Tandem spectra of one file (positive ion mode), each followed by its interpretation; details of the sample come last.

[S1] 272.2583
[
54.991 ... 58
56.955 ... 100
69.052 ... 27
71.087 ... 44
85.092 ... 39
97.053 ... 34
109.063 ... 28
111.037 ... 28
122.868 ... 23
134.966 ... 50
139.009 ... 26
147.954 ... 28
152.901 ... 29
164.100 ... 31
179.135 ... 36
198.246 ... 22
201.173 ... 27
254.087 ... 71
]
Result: Best ion formula, uncertain: C16H34NO2+. Much of the strong signal is not assigned to this ion. It comes off at 2.3 min.

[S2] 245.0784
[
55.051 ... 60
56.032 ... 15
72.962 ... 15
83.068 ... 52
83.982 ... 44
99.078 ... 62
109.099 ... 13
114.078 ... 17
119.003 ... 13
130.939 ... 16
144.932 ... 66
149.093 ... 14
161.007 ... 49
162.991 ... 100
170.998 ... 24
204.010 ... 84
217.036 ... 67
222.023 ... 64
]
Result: Best ion formula, uncertain: C12H14NaO4+. Much of the strong signal is not assigned to this ion. It comes off at 2.3 min.

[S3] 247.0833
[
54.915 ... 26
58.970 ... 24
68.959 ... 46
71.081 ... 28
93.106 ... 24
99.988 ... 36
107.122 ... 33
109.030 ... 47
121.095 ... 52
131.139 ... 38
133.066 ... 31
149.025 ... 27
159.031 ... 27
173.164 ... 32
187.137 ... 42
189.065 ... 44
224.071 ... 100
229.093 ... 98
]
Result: Unknown. It comes off at 2.3 min.

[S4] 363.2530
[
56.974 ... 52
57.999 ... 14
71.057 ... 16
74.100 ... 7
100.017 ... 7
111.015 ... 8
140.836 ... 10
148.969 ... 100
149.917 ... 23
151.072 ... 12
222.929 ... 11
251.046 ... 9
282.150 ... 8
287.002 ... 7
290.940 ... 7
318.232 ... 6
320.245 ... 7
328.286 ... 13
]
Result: Best ion formula, uncertain: C22H35O4+. Much of the strong signal is not assigned to this ion. It comes off at 2.3 min.

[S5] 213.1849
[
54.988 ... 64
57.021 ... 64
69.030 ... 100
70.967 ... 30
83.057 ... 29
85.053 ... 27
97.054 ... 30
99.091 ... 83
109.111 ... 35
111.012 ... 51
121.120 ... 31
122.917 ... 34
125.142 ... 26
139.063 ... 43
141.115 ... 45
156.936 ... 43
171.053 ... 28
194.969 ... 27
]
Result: Best ion formula, uncertain: C13H25O2+. Much of the strong signal is not assigned to this ion. It comes off at 2.3 min.

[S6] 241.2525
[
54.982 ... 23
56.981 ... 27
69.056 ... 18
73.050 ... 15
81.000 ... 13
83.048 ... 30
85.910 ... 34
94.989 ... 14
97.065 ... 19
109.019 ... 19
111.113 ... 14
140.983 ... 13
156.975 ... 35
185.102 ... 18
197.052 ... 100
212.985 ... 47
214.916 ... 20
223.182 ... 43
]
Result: Best ion formula, uncertain: C16H33O+. Much of the strong signal is not assigned to this ion. It comes off at 2.3 min.

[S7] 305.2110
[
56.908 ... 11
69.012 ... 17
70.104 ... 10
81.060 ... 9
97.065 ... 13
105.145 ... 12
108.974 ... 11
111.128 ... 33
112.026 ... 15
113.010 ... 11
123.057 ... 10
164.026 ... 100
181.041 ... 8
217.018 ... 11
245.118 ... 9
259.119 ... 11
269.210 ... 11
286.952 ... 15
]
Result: Best ion formula, uncertain: C19H29O3+. It comes off at 2.3 min.

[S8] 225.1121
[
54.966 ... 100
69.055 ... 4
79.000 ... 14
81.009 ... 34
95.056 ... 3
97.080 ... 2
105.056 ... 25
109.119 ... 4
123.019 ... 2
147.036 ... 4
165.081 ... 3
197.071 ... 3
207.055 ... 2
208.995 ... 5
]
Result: Composition C12H17O4+; not identified further. A better scan would help confirm this. It comes off at 2.3 min.

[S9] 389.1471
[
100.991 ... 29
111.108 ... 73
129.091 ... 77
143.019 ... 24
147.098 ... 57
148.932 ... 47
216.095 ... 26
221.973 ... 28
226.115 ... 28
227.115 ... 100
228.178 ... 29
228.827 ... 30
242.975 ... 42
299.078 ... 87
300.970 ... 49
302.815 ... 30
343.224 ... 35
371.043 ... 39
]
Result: Best ion formula, uncertain: C21H22N2NaO4+. Much of the strong signal is not assigned to this ion. It comes off at 2.3 min.

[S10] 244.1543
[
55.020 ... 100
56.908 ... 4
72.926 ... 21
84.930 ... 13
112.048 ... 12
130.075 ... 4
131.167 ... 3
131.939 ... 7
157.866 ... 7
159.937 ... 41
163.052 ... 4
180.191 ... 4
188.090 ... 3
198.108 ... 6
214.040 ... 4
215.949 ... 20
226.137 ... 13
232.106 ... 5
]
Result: Best ion formula, uncertain: C12H22NO4+. Much of the strong signal is not assigned to this ion. It comes off at 2.3 min.

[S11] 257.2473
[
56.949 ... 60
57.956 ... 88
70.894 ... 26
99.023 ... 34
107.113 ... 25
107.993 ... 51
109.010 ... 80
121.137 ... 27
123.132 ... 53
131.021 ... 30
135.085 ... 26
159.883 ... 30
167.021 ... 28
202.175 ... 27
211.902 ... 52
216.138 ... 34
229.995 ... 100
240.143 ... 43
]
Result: Best ion formula, uncertain: C16H33O2+. Much of the strong signal is not assigned to this ion. It comes off at 2.3 min.

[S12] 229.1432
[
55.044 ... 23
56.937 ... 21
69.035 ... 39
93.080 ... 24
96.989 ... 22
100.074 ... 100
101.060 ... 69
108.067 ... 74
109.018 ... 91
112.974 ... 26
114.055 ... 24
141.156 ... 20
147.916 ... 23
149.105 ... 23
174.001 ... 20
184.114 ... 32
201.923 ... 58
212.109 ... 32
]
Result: Best ion formula, uncertain: C12H21O4+. Another ion of the same compound would help confirm this. Much of the strong signal is not assigned to this ion. It comes off at 2.3 min.

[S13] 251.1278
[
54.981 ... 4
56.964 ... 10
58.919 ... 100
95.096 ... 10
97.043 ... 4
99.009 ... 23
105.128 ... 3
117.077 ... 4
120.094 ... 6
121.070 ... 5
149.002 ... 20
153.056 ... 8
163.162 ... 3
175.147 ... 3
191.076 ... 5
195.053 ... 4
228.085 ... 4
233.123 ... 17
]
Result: Composition C14H19O4+; not identified further. A better scan would help confirm this. Much of the strong signal is not assigned to this ion. It comes off at 2.3 min.

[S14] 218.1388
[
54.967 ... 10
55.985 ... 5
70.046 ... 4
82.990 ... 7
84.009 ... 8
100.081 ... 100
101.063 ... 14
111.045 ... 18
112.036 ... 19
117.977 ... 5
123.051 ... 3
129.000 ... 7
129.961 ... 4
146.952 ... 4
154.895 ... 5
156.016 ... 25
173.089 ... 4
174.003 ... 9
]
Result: Best ion formula, uncertain: C10H20NO4+. Much of the strong signal is not assigned to this ion. It comes off at 2.3 min.

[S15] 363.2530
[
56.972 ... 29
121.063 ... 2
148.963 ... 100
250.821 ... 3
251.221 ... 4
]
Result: Composition C22H35O4+; not identified further. A better scan would help confirm this. Much of the strong signal is not assigned to this ion. It comes off at 2.3 min.

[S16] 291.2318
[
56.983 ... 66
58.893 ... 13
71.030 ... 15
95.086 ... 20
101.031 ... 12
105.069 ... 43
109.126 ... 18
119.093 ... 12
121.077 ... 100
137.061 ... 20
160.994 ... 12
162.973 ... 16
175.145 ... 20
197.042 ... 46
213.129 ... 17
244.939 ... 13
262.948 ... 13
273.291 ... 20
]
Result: Best ion formula, uncertain: C19H31O2+. Much of the strong signal is not assigned to this ion. It comes off at 2.3 min.

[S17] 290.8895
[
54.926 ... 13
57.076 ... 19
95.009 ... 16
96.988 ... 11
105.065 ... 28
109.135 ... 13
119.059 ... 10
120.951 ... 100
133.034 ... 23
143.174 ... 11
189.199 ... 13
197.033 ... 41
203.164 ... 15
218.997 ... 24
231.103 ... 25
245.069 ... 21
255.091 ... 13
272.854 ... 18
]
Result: No annotation. It comes off at 2.3 min.

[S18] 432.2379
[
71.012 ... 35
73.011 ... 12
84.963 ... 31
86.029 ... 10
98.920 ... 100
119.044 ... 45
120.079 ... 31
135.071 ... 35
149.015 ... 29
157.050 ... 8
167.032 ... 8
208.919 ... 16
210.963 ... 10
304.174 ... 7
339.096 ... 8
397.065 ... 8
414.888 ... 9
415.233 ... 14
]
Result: Unassigned. It comes off at 2.3 min.

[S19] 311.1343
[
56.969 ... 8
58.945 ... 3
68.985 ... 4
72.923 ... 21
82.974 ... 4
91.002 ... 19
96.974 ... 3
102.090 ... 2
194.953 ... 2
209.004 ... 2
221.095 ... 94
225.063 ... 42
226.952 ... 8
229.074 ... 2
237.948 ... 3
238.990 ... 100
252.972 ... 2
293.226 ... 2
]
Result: Reads as siloxane background ion. A better scan would help confirm this. It comes off at 2.3 min.

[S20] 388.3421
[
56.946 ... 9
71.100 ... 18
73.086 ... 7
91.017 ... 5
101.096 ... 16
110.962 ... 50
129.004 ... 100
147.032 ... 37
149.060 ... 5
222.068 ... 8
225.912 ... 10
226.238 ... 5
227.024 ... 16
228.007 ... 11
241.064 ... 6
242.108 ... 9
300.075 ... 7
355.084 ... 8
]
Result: Best ion formula, uncertain: C22H46NO4+. Much of the strong signal is not assigned to this ion. It comes off at 2.3 min.

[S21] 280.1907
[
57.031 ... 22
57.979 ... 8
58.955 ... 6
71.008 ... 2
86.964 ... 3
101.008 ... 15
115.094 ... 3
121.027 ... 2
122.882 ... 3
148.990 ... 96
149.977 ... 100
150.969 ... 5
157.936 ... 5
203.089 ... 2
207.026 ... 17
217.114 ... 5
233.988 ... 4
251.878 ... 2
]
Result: Best ion formula, uncertain: C16H26NO3+. Much of the strong signal is not assigned to this ion. It comes off at 2.3 min.

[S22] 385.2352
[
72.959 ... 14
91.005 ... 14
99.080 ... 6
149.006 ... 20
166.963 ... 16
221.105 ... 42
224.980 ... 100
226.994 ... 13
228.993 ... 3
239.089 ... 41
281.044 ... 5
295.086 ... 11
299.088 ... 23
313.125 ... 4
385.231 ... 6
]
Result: Composition C22H34NaO4+; not identified further. Another ion of the same compound would help confirm this. Much of the strong signal is not assigned to this ion. It comes off at 2.3 min.

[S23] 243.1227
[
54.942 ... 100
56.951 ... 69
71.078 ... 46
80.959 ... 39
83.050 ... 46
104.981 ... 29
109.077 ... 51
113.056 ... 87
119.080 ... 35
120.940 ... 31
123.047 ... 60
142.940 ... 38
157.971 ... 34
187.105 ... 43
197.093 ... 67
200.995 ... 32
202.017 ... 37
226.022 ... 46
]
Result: No confident match or formula. It comes off at 2.3 min.

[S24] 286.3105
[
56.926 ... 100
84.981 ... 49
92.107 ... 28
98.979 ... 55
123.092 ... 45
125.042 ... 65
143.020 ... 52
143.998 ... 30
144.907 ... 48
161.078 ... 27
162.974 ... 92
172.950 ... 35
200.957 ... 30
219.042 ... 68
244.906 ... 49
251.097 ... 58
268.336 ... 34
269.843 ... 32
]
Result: Best ion formula, uncertain: C18H40NO+. Much of the strong signal is not assigned to this ion. It comes off at 2.3 min.

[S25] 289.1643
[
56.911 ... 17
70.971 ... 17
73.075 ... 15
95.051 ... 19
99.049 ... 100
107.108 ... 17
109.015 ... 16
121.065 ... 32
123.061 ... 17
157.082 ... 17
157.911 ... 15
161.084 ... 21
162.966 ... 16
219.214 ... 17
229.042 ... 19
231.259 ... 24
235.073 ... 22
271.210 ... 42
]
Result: Unassigned. It comes off at 2.3 min.

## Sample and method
Sample origin: Homo sapiens
Instrument: Orbitrap Eclipse
Sample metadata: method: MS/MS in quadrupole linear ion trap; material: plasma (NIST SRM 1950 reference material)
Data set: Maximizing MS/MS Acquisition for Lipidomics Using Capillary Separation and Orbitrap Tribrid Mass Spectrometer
